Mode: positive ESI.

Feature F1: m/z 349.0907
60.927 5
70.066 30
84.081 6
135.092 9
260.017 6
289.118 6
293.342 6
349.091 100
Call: By mass alone: 135.092 C8H11N2+, 84.081 C5H10N+, 70.066 C4H8N+. Often a marker: 84.081 (lysine or pipecolate immonium), 70.066 (proline immonium); isomers are possible. No confident formula. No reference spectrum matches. Observed at 2.2 min.

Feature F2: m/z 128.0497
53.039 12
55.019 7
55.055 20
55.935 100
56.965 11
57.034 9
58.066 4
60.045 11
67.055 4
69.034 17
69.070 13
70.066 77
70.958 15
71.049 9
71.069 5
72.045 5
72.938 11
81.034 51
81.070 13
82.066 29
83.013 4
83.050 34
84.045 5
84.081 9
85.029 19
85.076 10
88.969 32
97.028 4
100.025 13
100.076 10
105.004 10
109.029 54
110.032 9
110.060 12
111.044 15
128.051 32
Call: No confident formula. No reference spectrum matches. Observed at 0.6 min.

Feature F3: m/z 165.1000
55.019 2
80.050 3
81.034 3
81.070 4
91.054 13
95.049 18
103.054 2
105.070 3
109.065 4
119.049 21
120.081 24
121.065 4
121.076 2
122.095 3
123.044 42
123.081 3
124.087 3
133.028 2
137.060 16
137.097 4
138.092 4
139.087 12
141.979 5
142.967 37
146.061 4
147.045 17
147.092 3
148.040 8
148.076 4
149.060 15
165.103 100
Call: Likely formula C9H12N2O ([M+H]+, ion C9H13N2O+). Observed at 0.8 min.

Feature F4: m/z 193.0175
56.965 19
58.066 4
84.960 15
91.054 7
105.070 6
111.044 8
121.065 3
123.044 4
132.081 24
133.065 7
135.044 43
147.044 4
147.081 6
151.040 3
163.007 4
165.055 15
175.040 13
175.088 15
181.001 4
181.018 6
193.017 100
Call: By mass alone: 111.044 C6H7O2+. No confident formula. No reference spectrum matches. Observed at 0.9 min.

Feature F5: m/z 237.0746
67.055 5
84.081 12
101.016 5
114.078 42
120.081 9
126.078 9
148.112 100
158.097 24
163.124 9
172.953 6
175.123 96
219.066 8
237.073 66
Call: By mass alone: 158.097 C11H12N+, 84.081 C5H10N+, 67.055 C5H7+. No confident formula. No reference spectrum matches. Observed at 0.7 min.

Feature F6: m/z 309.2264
58.889 6
62.982 10
67.925 5
80.948 33
84.081 64 C5H10N+
96.922 13
112.896 16
114.078 29
114.894 10
119.008 8
126.078 44
130.087 17 C6H12NO2+
143.986 6
147.113 8 C6H15N2O2+
164.931 10
166.085 10
169.084 29
191.077 8
250.954 8
309.226 100 C14H30N4NaO2+ precursor
Call: [M+Na]+ of C14H30N4O2; best candidate, uncertain: N1,N12-Diacetylspermine, CC(=O)NCCCNCCCCNCCCNC(C)=O. This ion alone may not settle the call. Observed at 0.3 min.

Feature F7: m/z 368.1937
70.066 10 C4H8N+
71.050 5 C4H7O+
85.029 9 C4H5O2+
136.062 6 C5H6N5+
222.136 100 C10H16N5O+
223.139 5
368.194 24 C16H26N5O5+ precursor
Call: Best ion formula, uncertain: C16H26N5O5+. Observed at 2.2 min.

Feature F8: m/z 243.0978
69.034 14 C4H5O+
70.066 25 C4H8N+
81.034 14 C5H5O+
84.045 9 C4H6NO+
84.081 40 C5H10N+
100.076 23 C5H10NO+
107.049 18 C7H7O+
109.029 8 C6H5O2+
111.044 9 C6H7O2+
114.078 8
116.071 21 C5H10NO2+
121.065 8 C8H9O+
125.024 75 C6H5O3+
125.071 8 C6H9N2O+
126.078 10
130.087 9 C6H12NO2+
133.065 9 C9H9O+
135.044 13 C8H7O2+
137.071 9 C7H9N2O+
140.071 8 C7H10NO2+
153.055 10 C8H9O3+
161.060 9
165.066 20 C8H9N2O2+
165.103 10 C9H13N2O+
179.083 18
181.097 11 C9H13N2O2+
183.077 20 C8H11N2O3+
183.113 12
197.093 9 C9H13N2O3+
197.129 8
207.079 25
207.113 16
225.090 35
225.124 47
226.108 9
243.098 100 C10H15N2O5+ precursor
Call: Best ion formula, uncertain: C10H15N2O5+. Observed at 0.3 min.

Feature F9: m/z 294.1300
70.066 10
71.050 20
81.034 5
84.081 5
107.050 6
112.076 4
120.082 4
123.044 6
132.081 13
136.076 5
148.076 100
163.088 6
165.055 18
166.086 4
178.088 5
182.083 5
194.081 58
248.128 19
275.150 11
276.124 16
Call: By mass alone: 136.076 C8H10NO+, 132.081 C9H10N+, 123.044 C7H7O2+, 107.050 C7H7O+, 81.034 C5H5O+, 71.050 C4H7O+, 70.066 C4H8N+. Formula candidates: C10H20N3O7+ (69% of fragment height). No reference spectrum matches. Observed at 0.6 min.

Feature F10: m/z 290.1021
119.050 14 C8H7O+
123.044 33 C7H7O2+
126.055 100 C6H8NO2+
147.045 16 C9H7O2+
165.055 20 C9H9O3+
290.103 36 C15H16NO5+ precursor
Call: Likely formula C15H15NO5 ([M+H]+, ion C15H16NO5+). Observed at 1.1 min.
Possible structures for C15H15NO5 [M+H]+ (probability): Cc1c(O)c(=O)ccn1C(Cc1ccc(O)cc1)C(=O)O (0.30) | Cc1cc(O)cc(=O)n1C(Cc1ccc(O)cc1)C(=O)O (in silico) (0.08) | not listed (0.62)

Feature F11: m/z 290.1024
108.045 32 C6H6NO+
109.076 15
119.049 16 C8H7O+
121.065 8 C8H9O+
123.044 35 C7H7O2+
126.055 100 C6H8NO2+
147.044 24 C9H7O2+
165.055 31 C9H9O3+
290.102 15 C15H16NO5+ precursor
Call: Likely formula C15H15NO5 ([M+H]+, ion C15H16NO5+). Observed at 0.6 min.
Possible structures for C15H15NO5 [M+H]+ (probability): Cc1c(O)c(=O)ccn1C(Cc1ccc(O)cc1)C(=O)O (0.30) | Cc1cc(O)cc(=O)n1C(Cc1ccc(O)cc1)C(=O)O (in silico) (0.08) | not listed (0.62)

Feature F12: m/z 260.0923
68.050 5 C4H6N+
72.888 6
83.049 6 C5H7O+
84.044 6 C4H6NO+
84.081 7
91.054 6 C7H7+
96.045 100 C5H6NO+
119.049 23 C8H7O+
121.065 60 C8H9O+
122.068 7
123.044 62 C7H7O2+
126.054 5
129.002 5
129.054 5 C6H9O3+
139.087 8
144.102 9
147.044 28 C9H7O2+
165.055 56 C9H9O3+
210.210 5
211.200 5
260.092 43 C14H14NO4+ precursor
Call: Likely formula C14H14NO4 ([M]+, ion C14H14NO4+). Observed at 0.6 min.
Possible structures for C14H14NO4 [M]+ (probability): O=C(O)C(Cc1ccc(O)cc1)[n+]1cccc(O)c1 (in silico) (0.22) | not listed (0.78)

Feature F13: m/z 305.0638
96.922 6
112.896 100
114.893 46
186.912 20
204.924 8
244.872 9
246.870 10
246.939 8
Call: Likely inorganic or metal-containing ion. Observed at 0.3 min.

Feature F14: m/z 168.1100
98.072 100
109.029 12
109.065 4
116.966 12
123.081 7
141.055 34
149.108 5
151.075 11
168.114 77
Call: No confident formula. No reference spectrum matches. Observed at 1.8 min.

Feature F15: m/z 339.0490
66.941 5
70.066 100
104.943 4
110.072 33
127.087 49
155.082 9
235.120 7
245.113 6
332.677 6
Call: By mass alone: 155.082 C7H11N2O2+, 70.066 C4H8N+. Often a marker: 70.066 (proline immonium); isomers are possible. No confident formula. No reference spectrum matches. Observed at 0.8 min.

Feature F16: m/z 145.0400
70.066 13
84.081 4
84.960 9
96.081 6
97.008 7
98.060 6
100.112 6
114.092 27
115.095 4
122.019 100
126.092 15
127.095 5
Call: By mass alone: 70.066 C4H8N+. No confident formula. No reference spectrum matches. Observed at 0.7 min.

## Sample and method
Species: Homo sapiens
Acquired on: Q Exactive
Time: 16:00 h
Extract: 80% methanol
Material: saliva
Dataset: SEED - Saliva Dataset
Repository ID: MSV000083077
